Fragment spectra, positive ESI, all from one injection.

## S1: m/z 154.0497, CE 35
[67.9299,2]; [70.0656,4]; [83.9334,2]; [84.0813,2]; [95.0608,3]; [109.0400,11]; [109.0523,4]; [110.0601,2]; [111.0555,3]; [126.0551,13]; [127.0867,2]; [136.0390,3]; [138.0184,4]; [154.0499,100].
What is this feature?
Best ion formula, uncertain: C7H8NO3+. RT 4.5 min.

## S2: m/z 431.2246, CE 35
[70.0658,72] <C4H8N+>; [72.0814,50] <C4H10N+>; [75.0559,56] <C2H7N2O+>; [86.0971,45] <C5H12N+>; [118.0866,23] <C5H12NO2+>; [119.0859,23] <C9H11+>; [120.0811,23] <C8H10N+>; [129.0660,41] <C5H9N2O2+>; [129.1024,31] <C6H13N2O+>; [169.0607,67] <C7H9N2O3+>; [175.1078,38] <C7H15N2O3+>; [186.0872,100] <C7H12N3O3+>; [201.0870,27] <C8H13N2O4+>; [257.1248,24] <C10H17N4O4+ (loss of C7H14N2O3)>.
Which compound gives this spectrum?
Likely formula C17H30N6O7 ([M+H]+, ion C17H31N6O7+). Confidence 0.89. RT 4.5 min.
Chance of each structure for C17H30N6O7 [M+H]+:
  CC(NC(=O)C(CCC(N)=O)NC(=O)CN)C(=O)NCC(=O)NC(C(=O)O)C(C)C (in silico) (12%)
  CC(NC(=O)CN)C(=O)NCC(=O)NC(C)C(=O)NCC(=O)NC(C(=O)O)C(C)C (3%)
  other (85%)

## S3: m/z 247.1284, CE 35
[70.0294,22] <C3H4NO+ (loss of C7H15NO4)>; [70.0658,27] <C4H8N+ (loss of C6H11NO5)>; [72.0814,28] <C4H10N+ (loss of C6H9NO5)>; [86.0970,100] <C5H12N+ (loss of C5H7NO5)>; [98.0604,15] <C5H8NO+ (loss of C5H11NO4)>; [106.0866,79] <C4H12NO2+ (loss of C6H7NO3)>; [131.0816,36] <C5H11N2O2+ (loss of C5H8O3)>; [132.1021,40] <C6H14NO2+ (loss of C4H5NO3)>; [147.0762,25] <C5H11N2O3+ (loss of C5H8O2)>; [183.1127,15] <C9H15N2O2+ (loss of CH2O2 + H2O)>; [188.0708,21]; [201.1233,83] <C9H17N2O3+ (loss of CH2O2)>; [212.0916,16] <C10H14NO4+ (loss of H2O + NH3)>; [247.1288,15] <C10H19N2O5+ (precursor)>.
Identity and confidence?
Tentatively aspartylleucine, CC(C)CC(NC(=O)C(N)CC(=O)O)C(=O)O or a related isomer (C10H18N2O5, [M+H]+). Confidence 0.55. RT 4.5 min.
Chance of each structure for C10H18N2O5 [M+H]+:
  aspartylleucine, CC(C)CC(NC(=O)C(N)CC(=O)O)C(=O)O (16%)
  Asp-Ile, CCC(C)C(NC(=O)C(N)CC(=O)O)C(=O)O (13%)
  beta-Aspartylleucine, CC(C)CC(NC(=O)CC(N)C(=O)O)C(=O)O (5%)
  beta-Asp-Ile, CCC(C)C(NC(=O)CC(N)C(=O)O)C(=O)O (3%)
  other (63%)

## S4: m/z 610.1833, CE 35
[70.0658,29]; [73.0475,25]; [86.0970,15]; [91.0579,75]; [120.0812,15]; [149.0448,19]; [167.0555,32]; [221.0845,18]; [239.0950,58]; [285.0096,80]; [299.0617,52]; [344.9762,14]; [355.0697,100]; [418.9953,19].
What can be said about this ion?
Reads as siloxane background ion. Confidence 0.95. RT 4.5 min.

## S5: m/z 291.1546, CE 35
[84.0813,20] <C5H10N+>; [86.0969,21] <C5H12N+>; [107.0494,15] <C7H7O+ (loss of C5H16N2O5)>; [129.1023,26] <C6H13N2O+ (loss of C6H10O5)>; [132.0115,35]; [136.0756,31] <C8H10NO+ (loss of C4H13NO5)>; [146.0271,12]; [202.1956,18]; [207.1128,100] <C11H15N2O2+ (loss of CH8O4)>; [245.0950,16]; [247.1078,19]; [255.1338,66] <C12H19N2O4+ (loss of 2 H2O)>; [273.1445,11] <C12H21N2O5+ (loss of H2O)>; [275.1023,16].
Best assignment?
Likely formula C12H22N2O6 ([M+H]+, ion C12H23N2O6+). Confidence 0.82. RT 4.5 min.

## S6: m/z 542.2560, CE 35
[70.0658,27] <C4H8N+>; [86.0970,24] <C5H12N+>; [110.0716,100] <C5H8N3+>; [127.0866,8] <C6H11N2O+>; [171.0765,8] <C7H11N2O3+>; [183.1129,7] <C9H15N2O2+>; [209.1034,14]; [211.1075,7] <C10H15N2O3+>; [227.1138,39]; [244.1291,11] <C10H18N3O4+>; [251.1503,11]; [340.1976,10]; [453.2093,8] <C19H29N6O7+ (loss of C3H7NO2)>; [542.2570,10] <C22H36N7O9+ (precursor)>.
Best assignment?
Best ion formula, uncertain: C22H36N7O9+. This spectrum alone may not be enough to confirm it. Confidence 0.80. RT 4.5 min.

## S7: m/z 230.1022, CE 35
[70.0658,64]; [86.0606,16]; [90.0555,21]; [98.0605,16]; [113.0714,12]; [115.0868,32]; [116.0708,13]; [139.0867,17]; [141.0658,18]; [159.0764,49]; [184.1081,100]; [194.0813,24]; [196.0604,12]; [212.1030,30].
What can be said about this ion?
The ion is C10H16NO5+. Another ion of the same compound would help confirm this. The spectrum may be mixed. RT 4.5 min.

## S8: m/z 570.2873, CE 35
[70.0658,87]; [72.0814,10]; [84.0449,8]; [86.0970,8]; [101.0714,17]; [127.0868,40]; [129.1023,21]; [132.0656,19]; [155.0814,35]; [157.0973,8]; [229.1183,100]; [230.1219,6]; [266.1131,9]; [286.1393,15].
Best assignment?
Fragments with one fitting formula: 157.0973 C7H13N2O2+, 132.0656 C5H10NO3+, 129.1023 C6H13N2O+, 127.0868 C6H11N2O+, 101.0714 C4H9N2O+, 86.0970 C5H12N+, 84.0449 C4H6NO+, 72.0814 C4H10N+, 70.0658 C4H8N+. Formula: undetermined. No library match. RT 4.6 min.

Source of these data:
Organism: Bacteroides fragilis
Mass spectrometer: Thermo Q-Exactive HF
Sample metadata: time: 24 h; treatment: 13C-labelled inulin tracer; method: HILIC-HRMS; material: microbial cells; strain: ATCC 25285; sample source: Bacteroides fragilis cells
Study: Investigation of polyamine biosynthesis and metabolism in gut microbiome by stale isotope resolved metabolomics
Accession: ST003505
